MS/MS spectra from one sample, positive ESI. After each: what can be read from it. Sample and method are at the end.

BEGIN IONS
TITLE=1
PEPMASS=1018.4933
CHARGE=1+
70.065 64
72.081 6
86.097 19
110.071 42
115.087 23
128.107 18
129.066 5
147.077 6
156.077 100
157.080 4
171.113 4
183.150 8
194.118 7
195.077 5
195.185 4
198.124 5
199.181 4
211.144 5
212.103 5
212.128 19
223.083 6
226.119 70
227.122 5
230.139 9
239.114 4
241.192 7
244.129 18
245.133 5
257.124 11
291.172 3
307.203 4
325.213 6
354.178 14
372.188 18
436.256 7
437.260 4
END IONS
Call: Fragments with one fitting formula: 156.077 C6H10N3O2+, 147.077 C5H11N2O3+, 128.107 C7H14NO+, 115.087 C5H11N2O+, 110.071 C5H8N3+, 86.097 C5H12N+, 72.081 C4H10N+, 70.065 C4H8N+. Elutes at 2.4 min.

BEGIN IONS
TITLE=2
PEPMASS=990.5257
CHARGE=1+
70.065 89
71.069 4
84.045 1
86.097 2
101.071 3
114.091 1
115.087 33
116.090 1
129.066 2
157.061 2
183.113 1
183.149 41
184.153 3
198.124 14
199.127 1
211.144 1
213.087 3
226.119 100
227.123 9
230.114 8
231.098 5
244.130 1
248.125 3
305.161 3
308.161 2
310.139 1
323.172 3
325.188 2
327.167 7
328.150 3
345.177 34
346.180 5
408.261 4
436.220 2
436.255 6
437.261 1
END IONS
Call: Best ion formula, uncertain: C45H72N11O14+. Likely class: Polypeptides. Confidence 0.58. Elutes at 2.5 min.
Assigned peaks: m/z 70.065 C4H8N+ | m/z 115.087 C5H11N2O+ | m/z 183.149 C10H19N2O+ | m/z 198.124 C9H16N3O2+ | m/z 226.119 C10H16N3O3+ | m/z 230.114 C9H16N3O4+ | m/z 231.098 C9H15N2O5+ | m/z 345.177 C14H25N4O6+

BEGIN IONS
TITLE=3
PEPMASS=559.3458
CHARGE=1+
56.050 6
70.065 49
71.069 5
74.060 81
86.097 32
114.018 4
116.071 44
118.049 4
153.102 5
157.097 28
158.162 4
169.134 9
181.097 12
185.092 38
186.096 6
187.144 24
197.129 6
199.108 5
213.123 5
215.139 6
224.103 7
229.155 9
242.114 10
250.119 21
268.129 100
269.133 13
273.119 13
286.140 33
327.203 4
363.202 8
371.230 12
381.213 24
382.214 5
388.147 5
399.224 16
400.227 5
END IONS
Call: Best ion formula, uncertain: C25H47N6O8+. Confidence 0.61. Elutes at 2.2 min.
Assigned peaks: m/z 56.050 C3H6N+ | m/z 70.065 C4H8N+ | m/z 74.060 C3H8NO+ | m/z 86.097 C5H12N+ | m/z 114.018 C4H4NO3+ | m/z 116.071 C5H10NO2+ | m/z 153.102 C8H13N2O+ | m/z 157.097 C7H13N2O2+ | m/z 169.134 C9H17N2O+ | m/z 181.097 C9H13N2O2+ | m/z 185.092 C8H13N2O3+ | m/z 187.144 C9H19N2O2+ | m/z 197.129 C10H17N2O2+ | m/z 199.108 C9H15N2O3+ | m/z 213.123 C10H17N2O3+ | m/z 215.139 C10H19N2O3+ | m/z 224.103 C10H14N3O3+ | m/z 229.155 C11H21N2O3+ | m/z 242.114 C10H16N3O4+ | m/z 250.119 C12H16N3O3+ | m/z 268.129 C12H18N3O4+ | m/z 273.119 C10H17N4O5+ | m/z 286.140 C12H20N3O5+ | m/z 327.203 C15H27N4O4+ | m/z 363.202 C17H31O8+ | m/z 371.230 C17H31N4O5+ | m/z 381.213 C18H29N4O5+ | m/z 388.147 C14H22N5O8+ | m/z 399.224 C18H31N4O6+

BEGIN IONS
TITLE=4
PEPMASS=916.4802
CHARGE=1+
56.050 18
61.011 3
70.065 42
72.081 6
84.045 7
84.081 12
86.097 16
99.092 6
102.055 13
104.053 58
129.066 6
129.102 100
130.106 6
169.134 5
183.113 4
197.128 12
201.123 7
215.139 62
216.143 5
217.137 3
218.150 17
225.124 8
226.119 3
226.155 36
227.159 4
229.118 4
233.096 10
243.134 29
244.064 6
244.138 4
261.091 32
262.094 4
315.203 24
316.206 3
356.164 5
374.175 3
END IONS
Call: Fragments with one fitting formula: 169.134 C9H17N2O+, 129.102 C6H13N2O+, 129.066 C5H9N2O2+, 102.055 C4H8NO2+, 99.092 C5H11N2+, 86.097 C5H12N+, 84.081 C5H10N+, 84.045 C4H6NO+, 72.081 C4H10N+, 70.065 C4H8N+, 56.050 C3H6N+. Elutes at 2.3 min.

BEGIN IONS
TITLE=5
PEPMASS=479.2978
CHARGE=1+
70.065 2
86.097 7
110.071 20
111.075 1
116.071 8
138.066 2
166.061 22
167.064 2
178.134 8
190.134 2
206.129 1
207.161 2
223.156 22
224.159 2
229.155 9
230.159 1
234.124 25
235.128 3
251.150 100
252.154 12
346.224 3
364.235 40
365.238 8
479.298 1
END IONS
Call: Ion C23H39N6O5+, likely [M+H]+ of C23H38N6O5; structure open. Likely class: Polypeptides. Confidence 0.88. Elutes at 2.4 min.
Assigned peaks: m/z 86.097 C5H12N+ | m/z 110.071 C5H8N3+ | m/z 116.071 C5H10NO2+ | m/z 166.061 C7H8N3O2+ | m/z 178.134 C10H16N3+ | m/z 223.156 C11H19N4O+ | m/z 229.155 C11H21N2O3+ | m/z 234.124 C12H16N3O2+ | m/z 251.150 C12H19N4O2+ | m/z 364.235 C18H30N5O3+ | m/z 479.298 C23H39N6O5+ (precursor)
Structure candidates for C23H38N6O5 [M+H]+, most likely first: CC(C)CC(NC(=O)C1CCCN1C(=O)C(CC(C)C)NC(=O)C(N)Cc1cnc[nH]1)C(=O)O (in silico): 11% | none of these: 89%

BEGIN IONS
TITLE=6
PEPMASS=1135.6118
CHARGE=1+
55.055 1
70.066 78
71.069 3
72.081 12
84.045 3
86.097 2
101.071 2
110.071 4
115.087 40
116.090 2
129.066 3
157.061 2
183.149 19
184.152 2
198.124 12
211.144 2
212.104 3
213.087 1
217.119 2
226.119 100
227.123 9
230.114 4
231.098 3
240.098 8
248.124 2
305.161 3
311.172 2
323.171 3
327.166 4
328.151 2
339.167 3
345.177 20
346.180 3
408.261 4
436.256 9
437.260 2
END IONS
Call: Best ion formula, uncertain: C50H83N14O16+. Confidence 0.58. Elutes at 2.5 min.
Assigned peaks: m/z 70.066 C4H8N+ | m/z 72.081 C4H10N+ | m/z 110.071 C5H8N3+ | m/z 115.087 C5H11N2O+ | m/z 183.149 C10H19N2O+ | m/z 198.124 C9H16N3O2+ | m/z 226.119 C10H16N3O3+ | m/z 240.098 C10H14N3O4+ | m/z 345.177 C14H25N4O6+

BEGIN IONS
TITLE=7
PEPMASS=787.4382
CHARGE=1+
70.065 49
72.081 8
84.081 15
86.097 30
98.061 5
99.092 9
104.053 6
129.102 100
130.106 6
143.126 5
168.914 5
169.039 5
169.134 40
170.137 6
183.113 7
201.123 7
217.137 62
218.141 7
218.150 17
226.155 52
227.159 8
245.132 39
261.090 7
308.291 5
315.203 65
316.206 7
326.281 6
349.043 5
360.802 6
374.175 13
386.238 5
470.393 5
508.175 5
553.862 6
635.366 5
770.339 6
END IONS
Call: Fragments with one fitting formula: 169.134 C9H17N2O+, 129.102 C6H13N2O+, 99.092 C5H11N2+, 98.061 C5H8NO+, 86.097 C5H12N+, 84.081 C5H10N+, 72.081 C4H10N+, 70.065 C4H8N+. Elutes at 2.2 min.

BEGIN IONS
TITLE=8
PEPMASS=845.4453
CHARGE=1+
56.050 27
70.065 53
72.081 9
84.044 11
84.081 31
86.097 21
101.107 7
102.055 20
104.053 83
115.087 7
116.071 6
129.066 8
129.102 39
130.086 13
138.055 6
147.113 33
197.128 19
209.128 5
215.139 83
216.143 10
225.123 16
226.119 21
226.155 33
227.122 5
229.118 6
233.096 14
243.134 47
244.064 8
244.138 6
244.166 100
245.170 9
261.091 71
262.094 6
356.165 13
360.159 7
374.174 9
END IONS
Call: Fragments with one fitting formula: 147.113 C6H15N2O2+, 138.055 C7H8NO2+, 130.086 C6H12NO2+, 129.102 C6H13N2O+, 129.066 C5H9N2O2+, 116.071 C5H10NO2+, 115.087 C5H11N2O+, 102.055 C4H8NO2+, 101.107 C5H13N2+, 86.097 C5H12N+, 84.081 C5H10N+, 84.044 C4H6NO+, 72.081 C4H10N+, 70.065 C4H8N+, 56.050 C3H6N+. Elutes at 2.2 min.

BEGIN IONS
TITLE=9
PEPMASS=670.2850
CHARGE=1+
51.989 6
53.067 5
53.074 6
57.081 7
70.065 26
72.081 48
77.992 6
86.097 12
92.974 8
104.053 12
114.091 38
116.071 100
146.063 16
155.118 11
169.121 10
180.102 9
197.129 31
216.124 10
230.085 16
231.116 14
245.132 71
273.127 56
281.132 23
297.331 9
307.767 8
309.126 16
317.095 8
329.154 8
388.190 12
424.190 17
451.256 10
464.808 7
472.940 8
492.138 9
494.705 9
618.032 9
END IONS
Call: Fragments with one fitting formula: 155.118 C8H15N2O+, 116.071 C5H10NO2+, 114.091 C6H12NO+, 86.097 C5H12N+, 72.081 C4H10N+, 70.065 C4H8N+. Elutes at 2.5 min.

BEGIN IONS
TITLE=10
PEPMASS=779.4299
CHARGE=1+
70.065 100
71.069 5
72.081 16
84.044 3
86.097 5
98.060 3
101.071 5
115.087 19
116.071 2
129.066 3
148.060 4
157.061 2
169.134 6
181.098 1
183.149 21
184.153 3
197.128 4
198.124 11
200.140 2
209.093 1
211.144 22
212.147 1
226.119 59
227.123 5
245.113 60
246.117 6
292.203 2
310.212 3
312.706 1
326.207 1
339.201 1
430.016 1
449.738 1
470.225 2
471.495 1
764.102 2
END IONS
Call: Fragments with one fitting formula: 169.134 C9H17N2O+, 115.087 C5H11N2O+, 101.071 C4H9N2O+, 72.081 C4H10N+, 70.065 C4H8N+. Elutes at 2.3 min.

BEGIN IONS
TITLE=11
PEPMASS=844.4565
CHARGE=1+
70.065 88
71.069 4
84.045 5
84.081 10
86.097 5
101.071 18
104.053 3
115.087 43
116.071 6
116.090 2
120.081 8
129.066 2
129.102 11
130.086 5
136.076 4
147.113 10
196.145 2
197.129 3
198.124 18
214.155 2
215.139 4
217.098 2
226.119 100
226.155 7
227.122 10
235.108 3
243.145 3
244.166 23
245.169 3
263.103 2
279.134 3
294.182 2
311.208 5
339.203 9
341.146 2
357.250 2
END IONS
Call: Fragments with one fitting formula: 147.113 C6H15N2O2+, 130.086 C6H12NO2+, 129.102 C6H13N2O+, 120.081 C8H10N+, 116.071 C5H10NO2+, 115.087 C5H11N2O+, 101.071 C4H9N2O+, 84.081 C5H10N+, 84.045 C4H6NO+, 70.065 C4H8N+. Elutes at 2.4 min.

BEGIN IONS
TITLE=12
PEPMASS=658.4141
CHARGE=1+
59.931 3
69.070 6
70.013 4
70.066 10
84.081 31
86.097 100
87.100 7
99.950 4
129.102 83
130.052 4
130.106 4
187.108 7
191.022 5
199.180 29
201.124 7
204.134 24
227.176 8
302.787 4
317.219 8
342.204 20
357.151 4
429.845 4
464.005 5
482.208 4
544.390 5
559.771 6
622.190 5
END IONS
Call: Fragments with one fitting formula: 129.102 C6H13N2O+, 86.097 C5H12N+, 84.081 C5H10N+, 70.066 C4H8N+, 69.070 C5H9+. Candidate ion formulas, none certain: C30H56N7O9+ 0.09. Elutes at 2.3 min.

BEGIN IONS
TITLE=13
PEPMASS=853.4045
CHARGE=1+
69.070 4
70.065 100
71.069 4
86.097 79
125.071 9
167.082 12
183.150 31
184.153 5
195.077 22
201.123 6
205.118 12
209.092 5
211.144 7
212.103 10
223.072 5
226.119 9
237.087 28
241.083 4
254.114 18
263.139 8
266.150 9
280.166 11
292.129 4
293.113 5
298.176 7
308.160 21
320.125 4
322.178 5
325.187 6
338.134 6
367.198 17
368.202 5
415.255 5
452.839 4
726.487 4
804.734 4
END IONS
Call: Fragments with one fitting formula: 167.082 C8H11N2O2+, 125.071 C6H9N2O+, 86.097 C5H12N+, 70.065 C4H8N+. Elutes at 2.4 min.

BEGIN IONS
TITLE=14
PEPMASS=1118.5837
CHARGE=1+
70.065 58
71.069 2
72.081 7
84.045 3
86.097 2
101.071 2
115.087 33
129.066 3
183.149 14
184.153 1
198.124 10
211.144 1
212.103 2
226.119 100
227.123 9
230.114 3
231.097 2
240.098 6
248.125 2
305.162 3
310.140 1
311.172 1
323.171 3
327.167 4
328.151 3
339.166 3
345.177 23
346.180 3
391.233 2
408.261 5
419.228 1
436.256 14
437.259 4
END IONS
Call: Fragments with one fitting formula: 115.087 C5H11N2O+, 72.081 C4H10N+, 70.065 C4H8N+. Elutes at 2.4 min.

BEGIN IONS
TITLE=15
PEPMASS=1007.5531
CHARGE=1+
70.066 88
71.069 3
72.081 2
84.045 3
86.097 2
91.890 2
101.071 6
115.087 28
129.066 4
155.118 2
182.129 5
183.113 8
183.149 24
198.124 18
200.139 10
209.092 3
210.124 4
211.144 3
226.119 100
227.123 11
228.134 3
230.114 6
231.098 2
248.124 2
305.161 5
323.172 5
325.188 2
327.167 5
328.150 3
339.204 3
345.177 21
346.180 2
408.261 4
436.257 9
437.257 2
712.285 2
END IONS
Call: Fragments with one fitting formula: 115.087 C5H11N2O+, 101.071 C4H9N2O+, 70.066 C4H8N+. Elutes at 2.3 min.

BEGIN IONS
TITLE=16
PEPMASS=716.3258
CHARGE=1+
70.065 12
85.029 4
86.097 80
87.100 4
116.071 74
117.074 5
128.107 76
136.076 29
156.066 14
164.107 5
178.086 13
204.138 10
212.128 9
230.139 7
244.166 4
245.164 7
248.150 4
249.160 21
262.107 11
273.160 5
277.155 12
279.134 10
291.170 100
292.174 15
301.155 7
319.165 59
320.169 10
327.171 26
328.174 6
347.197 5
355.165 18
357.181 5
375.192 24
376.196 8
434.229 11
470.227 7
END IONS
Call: Fragments with one fitting formula: 164.107 C10H14NO+, 156.066 C7H10NO3+, 136.076 C8H10NO+, 128.107 C7H14NO+, 116.071 C5H10NO2+, 86.097 C5H12N+, 70.065 C4H8N+. Elutes at 2.4 min.

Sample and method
Organism: Homo sapiens
Acquired on: Q Exactive
Material: human milk
